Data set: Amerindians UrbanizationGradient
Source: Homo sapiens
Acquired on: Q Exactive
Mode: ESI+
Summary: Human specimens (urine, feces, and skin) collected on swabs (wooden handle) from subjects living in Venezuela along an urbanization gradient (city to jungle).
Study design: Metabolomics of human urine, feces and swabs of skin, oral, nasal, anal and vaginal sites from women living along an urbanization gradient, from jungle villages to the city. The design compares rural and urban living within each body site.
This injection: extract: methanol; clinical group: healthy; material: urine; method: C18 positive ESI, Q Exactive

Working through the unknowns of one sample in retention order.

dict(SpectrumId="S1", Precursor=716.5242, RtSec=336, Charge="1+", ions=[(57.0704,0.23,"C4H9+"),(67.0546,0.23,"C5H7+"),(81.0701,0.37,"C6H9+"),(95.0856,0.36,"C7H11+"),(159.0766,0.73),(307.1288,0.31),(308.1317,0.21),(474.1958,0.22),(575.5042,1.00,"C37H67O4+"),(576.5080,0.20)])
-> Ion formula C39H75NO8P+; adduct and structure open. Likely class: Glycerophospholipids. A better scan would help confirm this.

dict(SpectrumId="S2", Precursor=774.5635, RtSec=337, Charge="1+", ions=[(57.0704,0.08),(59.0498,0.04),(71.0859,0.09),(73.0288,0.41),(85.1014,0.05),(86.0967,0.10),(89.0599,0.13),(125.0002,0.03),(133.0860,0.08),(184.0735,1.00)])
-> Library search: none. No confident formula. Fragments with one fitting formula: 89.0599 C4H9O2+, 86.0967 C5H12N+, 85.1014 C6H13+, 73.0288 C3H5O2+, 71.0859 C5H11+, 57.0704 C4H9+.

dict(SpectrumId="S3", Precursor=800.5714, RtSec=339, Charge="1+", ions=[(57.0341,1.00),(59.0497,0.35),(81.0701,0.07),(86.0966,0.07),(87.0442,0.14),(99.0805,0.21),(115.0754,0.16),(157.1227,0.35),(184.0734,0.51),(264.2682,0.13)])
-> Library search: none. No confident formula. Fragments with one fitting formula: 157.1227 C9H17O2+, 87.0442 C4H7O2+, 86.0966 C5H12N+, 81.0701 C6H9+, 59.0497 C3H7O+, 57.0341 C3H5O+.

dict(SpectrumId="S4", Precursor=714.4669, RtSec=339, Charge="1+", ions=[(59.0498,0.19,"C3H7O+"),(87.0441,0.13,"C4H7O2+"),(141.0663,0.18,"C6H9N2O2+"),(159.0767,1.00,"C6H11N2O3+"),(203.1052,0.05),(259.1696,0.46,"C17H23O2+"),(260.1731,0.32),(307.1290,0.70,"C15H19N2O5+"),(325.1387,0.05,"C15H21N2O6+"),(473.1913,0.45,"C24H29N2O8+")])
-> Likely Antioxidant 697, CC(C)(C)c1cc(CCC(=O)OCCNC(=O)C(=O)NCCOC(=O)CCc2cc(C(C)(C)C)c(O)c(C(C)(C)C)c2)cc(C(C)(C)C)c1O (C40H60N2O8, [M+NH4]+). Likely class: Carboxylic acids and derivatives.
Possible structures for C40H60N2O8 [M+NH4]+ (probability): Antioxidant 697, CC(C)(C)c1cc(CCC(=O)OCCNC(=O)C(=O)NCCOC(=O)CCc2cc(C(C)(C)C)c(O)c(C(C)(C)C)c2)cc(C(C)(C)C)c1O 0.75; CC(C)(C)c1cc(CCC(=O)OCCN(CCOC(=O)CCc2cc(C(C)(C)C)c(O)c(C(C)(C)C)c2)C(=O)C(N)=O)cc(C(C)(C)C)c1O 0.07; not listed 0.18

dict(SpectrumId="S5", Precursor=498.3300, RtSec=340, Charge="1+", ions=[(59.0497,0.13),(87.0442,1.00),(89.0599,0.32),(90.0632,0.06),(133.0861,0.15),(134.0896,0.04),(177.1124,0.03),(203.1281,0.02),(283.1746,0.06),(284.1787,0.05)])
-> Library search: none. No confident formula. Fragments with one fitting formula: 89.0599 C4H9O2+, 87.0442 C4H7O2+, 59.0497 C3H7O+.

dict(SpectrumId="S6", Precursor=510.4006, RtSec=340, Charge="1+", ions=[(57.0704,0.37,"C4H9+"),(71.0859,0.37,"C5H11+"),(73.0288,0.80,"C3H5O2+"),(85.1014,0.23,"C6H13+"),(87.0443,0.11,"C4H7O2+"),(89.0598,1.00,"C4H9O2+"),(133.0861,0.63,"C6H13O3+"),(177.1123,0.21,"C8H17O4+"),(283.1749,0.45,"C12H27O7+"),(465.3787,0.10,"C25H53O7+")])
-> C26H56NO8+; most likely C26H52O8 as [M+NH4]+. No structure assigned.
Possible structures for C26H52O8 [M+NH4]+ (probability): CCCCCCCCCCCCCC(=O)OCCOCCOCCOCCOCCOCCO 0.30; not listed 0.70

dict(SpectrumId="S7", Precursor=584.4749, RtSec=341, Charge="1+", ions=[(57.0705,0.03),(59.0497,0.05,"C3H7O+"),(71.0859,0.04),(87.0443,0.08,"C4H7O2+"),(89.0598,1.00,"C4H9O2+"),(133.0861,0.62,"C6H13O3+"),(177.1123,0.18,"C8H17O4+"),(282.2791,0.04,"C18H36NO+"),(283.2818,0.04),(371.2282,0.22,"C16H35O9+")])
-> [M+NH4]+ of C30H62O9; a weak lead is CCCCCCCCCCCCCCOCCOCCOCCOCCOCCOCCOCCOCCO or something close to it. Likely class: Organooxygen compounds.
Possible structures for C30H62O9 [M+NH4]+ (probability): CCCCCCCCCCCCCCOCCOCCOCCOCCOCCOCCOCCOCCO 0.62; not listed 0.38

dict(SpectrumId="S8", Precursor=466.3740, RtSec=341, Charge="1+", ions=[(57.0704,0.38,"C4H9+"),(71.0859,0.37,"C5H11+"),(73.0287,0.67,"C3H5O2+"),(85.1014,0.24,"C6H13+"),(89.0598,1.00),(133.0860,0.70),(151.0966,0.07,"C6H15O4+"),(177.1122,0.14),(239.1491,0.73,"C10H23O6+"),(421.3527,0.16,"C23H49O6+")])
-> C24H52NO7+; most likely C24H48O7 as [M+NH4]+. No structure assigned. Likely class: Carboxylic acids and derivatives.
Possible structures for C24H48O7 [M+NH4]+ (probability): CCCCCCCCCCCCCC(=O)OCCOCCOCCOCCOCCO 0.07; CCCCCCCCCCCCCOCCOCCOCCOCCOCCOC=O (in silico) 0.07; CCCCCCCCCCCCOCCOCCOCCOCCOCCOC(C)=O 0.04; not listed 0.82

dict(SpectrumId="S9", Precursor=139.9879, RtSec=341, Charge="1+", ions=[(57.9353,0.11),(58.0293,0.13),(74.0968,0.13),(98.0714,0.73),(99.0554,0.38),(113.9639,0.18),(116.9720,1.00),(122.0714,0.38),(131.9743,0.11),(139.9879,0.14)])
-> Likely inorganic or metal-containing ion. A better scan would help confirm this.

dict(SpectrumId="S10", Precursor=452.3948, RtSec=342, Charge="1+", ions=[(57.0341,0.04),(57.0704,0.06,"C4H9+"),(71.0859,0.05,"C5H11+"),(89.0599,1.00),(133.0860,0.60),(151.0968,0.06,"C6H15O4+"),(177.1123,0.09),(195.1226,0.04,"C8H19O5+"),(239.1492,0.72,"C10H23O6+"),(240.1527,0.04)])
-> Likely CCCCCCCCCCCCCCOCCOCCOCCOCCOCCO or a close isomer (C24H50O6, [M+NH4]+). Likely class: Organooxygen compounds.
Possible structures for C24H50O6 [M+NH4]+ (probability): CCCCCCCCCCCCCCOCCOCCOCCOCCOCCO 0.75; not listed 0.25

dict(SpectrumId="S11", Precursor=408.3691, RtSec=343, Charge="1+", ions=[(57.0704,0.14,"C4H9+"),(71.0859,0.13,"C5H11+"),(85.1015,0.08,"C6H13+"),(89.0599,1.00),(107.0704,0.09,"C4H11O3+"),(133.0861,0.47),(151.0968,0.09,"C6H15O4+"),(177.1125,0.10),(195.1229,0.82,"C8H19O5+"),(391.3425,0.06,"C22H47O5+")])
-> [M+NH4]+ of C22H46O5; a weak lead is 2-[2-[2-(2-tetradecoxyethoxy)ethoxy]ethoxy]ethanol, CCCCCCCCCCCCCCOCCOCCOCCOCCO or something close to it. Likely class: Organooxygen compounds.
Possible structures for C22H46O5 [M+NH4]+ (probability): 2-[2-[2-(2-tetradecoxyethoxy)ethoxy]ethoxy]ethanol, CCCCCCCCCCCCCCOCCOCCOCCOCCO 0.64; not listed 0.36

dict(SpectrumId="S12", Precursor=364.3429, RtSec=343, Charge="1+", ions=[(57.0704,0.11,"C4H9+"),(71.0859,0.11,"C5H11+"),(73.0288,0.03),(85.1014,0.08,"C6H13+"),(89.0599,0.95),(107.0704,0.07,"C4H11O3+"),(133.0861,0.16),(151.0967,1.00,"C6H15O4+"),(152.1002,0.03),(347.3161,0.03)])
-> [M+NH4]+ of C20H42O4; a weak lead is 2-[2-(2-tetradecoxyethoxy)ethoxy]ethanol, CCCCCCCCCCCCCCOCCOCCOCCO or something close to it. Likely class: Organooxygen compounds.
Possible structures for C20H42O4 [M+NH4]+ (probability): 2-[2-(2-tetradecoxyethoxy)ethoxy]ethanol, CCCCCCCCCCCCCCOCCOCCOCCO 0.60; not listed 0.40

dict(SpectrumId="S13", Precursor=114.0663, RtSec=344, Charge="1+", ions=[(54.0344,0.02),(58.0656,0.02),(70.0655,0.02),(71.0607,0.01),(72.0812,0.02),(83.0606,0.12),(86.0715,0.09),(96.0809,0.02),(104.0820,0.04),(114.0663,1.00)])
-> C4H8N3O+; most likely C4H7N3O as [M+H]+. No structure assigned.

dict(SpectrumId="S14", Precursor=270.2791, RtSec=344, Charge="1+", ions=[(57.0705,0.10,"C4H9+"),(71.0858,0.08,"C5H11+"),(84.0446,0.12),(88.0758,0.08,"C4H10NO+"),(125.0962,0.06,"C8H13O+"),(129.0660,0.08),(130.0500,0.19),(147.0767,0.10),(158.1540,0.07,"C9H20NO+"),(270.2791,1.00,"C17H36NO+ (precursor)")])
-> C17H36NO+; most likely C17H35NO as [M+H]+. No structure assigned.

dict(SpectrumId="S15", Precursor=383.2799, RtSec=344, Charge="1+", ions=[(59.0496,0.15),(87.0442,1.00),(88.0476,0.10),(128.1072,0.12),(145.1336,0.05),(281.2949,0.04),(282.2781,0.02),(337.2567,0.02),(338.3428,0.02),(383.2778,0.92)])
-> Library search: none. No confident formula. Fragments with one fitting formula: 128.1072 C7H14NO+, 87.0442 C4H7O2+, 59.0496 C3H7O+.

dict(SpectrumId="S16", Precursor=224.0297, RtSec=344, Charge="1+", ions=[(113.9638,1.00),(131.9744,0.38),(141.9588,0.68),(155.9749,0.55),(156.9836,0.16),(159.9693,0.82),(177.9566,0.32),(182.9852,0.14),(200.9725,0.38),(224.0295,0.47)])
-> Likely inorganic or metal-containing ion.

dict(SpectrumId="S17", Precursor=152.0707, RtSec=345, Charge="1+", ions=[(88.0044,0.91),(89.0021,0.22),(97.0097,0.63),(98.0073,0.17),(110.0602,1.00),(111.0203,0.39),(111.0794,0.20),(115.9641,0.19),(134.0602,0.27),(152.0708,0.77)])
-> C8H9NO2, seen as [M+H]+; assigned to Acetaminophen, CC(=O)Nc1ccc(O)cc1. Some main peaks are unassigned, so the spectrum may be mixed.

dict(SpectrumId="S18", Precursor=916.6578, RtSec=345, Charge="1+", ions=[(57.0340,1.00,"C3H5O+"),(59.0497,0.26,"C3H7O+"),(81.0702,0.07,"C6H9+"),(87.0442,0.11,"C4H7O2+"),(99.0805,0.18,"C6H11O+"),(101.0963,0.05,"C6H13O+"),(115.0755,0.14,"C6H11O2+"),(117.0911,0.06,"C6H13O2+"),(157.1226,0.35,"C9H17O2+"),(215.1643,0.02)])
-> [M+NH4]+ of C46H90O16; a weak lead is CCCCCCCCC=CCCCCCCCC(=O)OCCOCCOCCOCCOCCOCCOCCOCCOCCOCCOCCOCCOCCOCCO or something close to it. A better scan would help confirm this.
Possible structures for C46H90O16 [M+NH4]+ (probability): CCCCCCCCC=CCCCCCCCC(=O)OCCOCCOCCOCCOCCOCCOCCOCCOCCOCCOCCOCCOCCOCCO 0.68; not listed 0.32

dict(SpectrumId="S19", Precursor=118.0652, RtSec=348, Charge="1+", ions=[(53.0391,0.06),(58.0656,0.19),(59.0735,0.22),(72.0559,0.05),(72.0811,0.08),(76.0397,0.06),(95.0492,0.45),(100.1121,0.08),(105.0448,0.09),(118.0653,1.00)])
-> Ion formula C8H8N+; adduct and structure open.

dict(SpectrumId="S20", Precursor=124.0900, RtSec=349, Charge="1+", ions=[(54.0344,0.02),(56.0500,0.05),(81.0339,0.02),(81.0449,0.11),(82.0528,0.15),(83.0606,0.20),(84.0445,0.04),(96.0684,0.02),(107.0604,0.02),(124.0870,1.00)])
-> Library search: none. No confident formula. Fragments with one fitting formula: 81.0339 C5H5O+.

dict(SpectrumId="S21", Precursor=406.3289, RtSec=349, Charge="1+", ions=[(283.2623,0.02),(360.3240,0.79,"C22H43NNaO+"),(361.3278,0.09),(406.3295,1.00,"C23H45NNaO3+ (precursor)")])
-> Ion formula probably C23H45NNaO3+.
Possible structures for C23H45NO3 [M+Na]+ (probability): 11-(dodecanoylamino)undecanoic acid, CCCCCCCCCCCC(=O)NCCCCCCCCCCC(=O)O 0.07; Serinolamide A, CCCCCCCCCCCCCC=CCCC(=O)N(C)C(CO)COC 0.04; not listed 0.89

dict(SpectrumId="S22", Precursor=113.0709, RtSec=349, Charge="1+", ions=[(54.0344,0.12,"C3H4N+"),(69.0451,0.04,"C3H5N2+"),(70.0654,0.04,"C4H8N+"),(71.0607,0.15,"C3H7N2+"),(83.0606,1.00,"C4H7N2+"),(86.0714,0.09),(89.0021,0.05),(95.0604,0.06,"C5H7N2+"),(104.0819,0.05),(113.0711,0.16,"C5H9N2O+ (precursor)")])
-> C5H9N2O+; most likely C5H8N2O as [M+H]+. No structure assigned.

dict(SpectrumId="S23", Precursor=429.4057, RtSec=349, Charge="1+", ions=[(69.0704,0.07,"C5H9+"),(81.0702,0.09,"C6H9+"),(83.0858,0.12,"C6H11+"),(85.0286,0.19,"C4H5O2+"),(95.0856,0.07,"C7H11+"),(97.1014,0.07,"C7H13+"),(303.3041,0.09,"C22H39+"),(321.3147,0.17,"C22H41O+"),(338.3416,1.00,"C22H44NO+"),(339.3456,0.10)])
-> Ion formula C25H53N2O3+; adduct and structure open. A better scan would help confirm this.

dict(SpectrumId="S24", Precursor=565.5662, RtSec=350, Charge="1+", ions=[(281.2948,0.34,"C18H37N2+"),(282.2784,1.00,"C18H36NO+"),(283.2841,0.08),(299.3055,0.29,"C18H39N2O+"),(309.3258,0.34,"C20H41N2+"),(310.3096,0.94,"C20H40NO+"),(311.3142,0.08),(327.3368,0.24,"C20H43N2O+"),(328.3412,0.02),(565.5669,0.15,"C36H73N2O2+ (precursor)")])
-> Likely N-[2-(hexadecanoylamino)ethyl]octadecanamide, CCCCCCCCCCCCCCCCCC(=O)NCCNC(=O)CCCCCCCCCCCCCCC or a close isomer (C36H72N2O2, [M+H]+). Likely class: Fatty Acyls.
Possible structures for C36H72N2O2 [M+H]+ (probability): N-[2-(hexadecanoylamino)ethyl]octadecanamide, CCCCCCCCCCCCCCCCCC(=O)NCCNC(=O)CCCCCCCCCCCCCCC 0.73; not listed 0.27

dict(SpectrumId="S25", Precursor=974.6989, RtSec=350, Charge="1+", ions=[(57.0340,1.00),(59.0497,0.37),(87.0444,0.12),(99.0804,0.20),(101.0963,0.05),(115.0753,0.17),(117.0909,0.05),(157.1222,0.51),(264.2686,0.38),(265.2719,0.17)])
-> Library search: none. No confident formula. Fragments with one fitting formula: 101.0963 C6H13O+, 87.0444 C4H7O2+, 59.0497 C3H7O+, 57.0340 C3H5O+.

dict(SpectrumId="S26", Precursor=537.5338, RtSec=350, Charge="1+", ions=[(57.0705,0.01),(89.0599,0.01),(264.2678,0.07,"C18H34N+"),(281.2948,0.30,"C18H37N2+"),(282.2787,1.00,"C18H36NO+"),(283.2835,0.06),(299.3050,0.24,"C18H39N2O+"),(537.5349,0.07,"C34H69N2O2+ (precursor)")])
-> [M+H]+ of C34H68N2O2; a weak lead is N-[2-(hexadecanoylamino)ethyl]hexadecanamide, CCCCCCCCCCCCCCCC(=O)NCCNC(=O)CCCCCCCCCCCCCCC or something close to it. Likely class: Fatty Acyls.
Possible structures for C34H68N2O2 [M+H]+ (probability): N-[2-(hexadecanoylamino)ethyl]hexadecanamide, CCCCCCCCCCCCCCCC(=O)NCCNC(=O)CCCCCCCCCCCCCCC 0.68; not listed 0.32

dict(SpectrumId="S27", Precursor=166.0976, RtSec=351, Charge="1+", ions=[(83.0606,0.23,"C4H7N2+"),(102.9562,0.06),(107.0603,0.07,"C6H7N2+"),(107.0857,0.08),(120.0809,0.63),(122.0714,0.38,"C6H8N3+"),(124.0871,1.00,"C6H10N3+"),(125.0823,0.53),(148.0866,0.07,"C8H10N3+"),(166.0977,0.39,"C8H12N3O+ (precursor)")])
-> C8H12N3O+; most likely C8H11N3O as [M+H]+. No structure assigned.
Possible structures for C8H11N3O [M+H]+ (probability): N-(2,5-dimethylpyrimidin-4-yl)acetamide, CC(=O)Nc1nc(C)ncc1C (in silico) 0.09; CC(=O)Nc1cnc(C)nc1C (in silico) 0.04; CC(=O)Nc1nc(C)cnc1C (in silico) 0.04; not listed 0.83

dict(SpectrumId="S28", Precursor=192.1028, RtSec=352, Charge="1+", ions=[(105.0698,0.12,"C8H9+"),(120.0809,0.25,"C8H10N+"),(128.1070,1.00),(133.0652,0.10,"C9H9O+"),(146.0601,0.44,"C9H8NO+"),(146.0965,0.92,"C10H12N+"),(149.0824,0.10),(175.0787,0.09),(177.0422,0.15),(192.1013,0.21,"C11H14NO2+ (precursor)")])
-> Ion formula C11H14NO2+; adduct and structure open.

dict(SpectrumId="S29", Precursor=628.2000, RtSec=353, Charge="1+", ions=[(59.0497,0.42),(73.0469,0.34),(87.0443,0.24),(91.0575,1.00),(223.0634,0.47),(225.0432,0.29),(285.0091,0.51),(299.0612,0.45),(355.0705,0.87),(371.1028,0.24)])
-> Likely siloxane background ion.

dict(SpectrumId="S30", Precursor=680.4803, RtSec=354, Charge="1+", ions=[(57.0704,0.15,"C4H9+ (piece *C(C)(C)C)"),(59.0496,0.09,"C3H7O+"),(327.0782,0.10,"C18H16O4P+"),(383.1412,0.28,"C22H24O4P+"),(439.2036,0.53,"C26H32O4P+"),(495.2662,1.00,"C30H40O4P+"),(496.2697,0.11),(551.3286,0.45,"C34H48O4P+"),(607.3917,0.44,"C38H56O4P+"),(663.4546,0.21,"C42H64O4P+")])
-> Likely Tris(2,4-di-tert-butylphenyl)phosphate, CC(C)(C)c1ccc(OP(=O)(Oc2ccc(C(C)(C)C)cc2C(C)(C)C)Oc2ccc(C(C)(C)C)cc2C(C)(C)C)c(C(C)(C)C)c1 (C42H63O4P, [M+NH4]+). Likely class: Organic phosphoric acids and derivatives.
Possible structures for C42H63O4P [M+NH4]+ (probability): Tris(2,4-di-tert-butylphenyl)phosphate, CC(C)(C)c1ccc(OP(=O)(Oc2ccc(C(C)(C)C)cc2C(C)(C)C)Oc2ccc(C(C)(C)C)cc2C(C)(C)C)c(C(C)(C)C)c1 0.86; not listed 0.14

dict(SpectrumId="S31", Precursor=724.5248, RtSec=355, Charge="1+", ions=[(59.0496,0.33,"C3H7O+"),(67.0547,0.38,"C5H7+"),(81.0701,0.42,"C6H9+"),(87.0443,0.43,"C4H7O2+"),(91.0544,0.40,"C7H7+"),(93.0701,0.43,"C7H9+"),(95.0857,0.35,"C7H11+"),(266.2846,0.38,"C18H36N+"),(361.2742,1.00,"C23H37O3+"),(364.2609,0.46,"C18H39NO4P+")])
-> Ion formula C41H75NO7P+; adduct and structure open. Likely class: Glycerophospholipids. A better scan would help confirm this.

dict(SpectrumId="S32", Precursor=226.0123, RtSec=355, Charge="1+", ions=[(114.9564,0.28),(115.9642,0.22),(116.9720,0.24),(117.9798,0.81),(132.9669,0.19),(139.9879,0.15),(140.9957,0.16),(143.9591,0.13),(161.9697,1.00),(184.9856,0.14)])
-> Likely inorganic or metal-containing ion.

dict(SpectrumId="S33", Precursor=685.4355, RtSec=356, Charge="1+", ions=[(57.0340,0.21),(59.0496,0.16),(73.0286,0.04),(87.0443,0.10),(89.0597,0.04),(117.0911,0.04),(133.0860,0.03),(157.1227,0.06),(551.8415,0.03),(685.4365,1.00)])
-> Ion formula probably C42H63NaO4P+. This ion alone may not settle the call.

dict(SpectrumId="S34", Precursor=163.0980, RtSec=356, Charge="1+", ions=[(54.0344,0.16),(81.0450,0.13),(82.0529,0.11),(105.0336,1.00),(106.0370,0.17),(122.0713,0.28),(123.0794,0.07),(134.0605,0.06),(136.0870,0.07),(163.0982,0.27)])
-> Ion formula C8H11N4+; adduct and structure open.
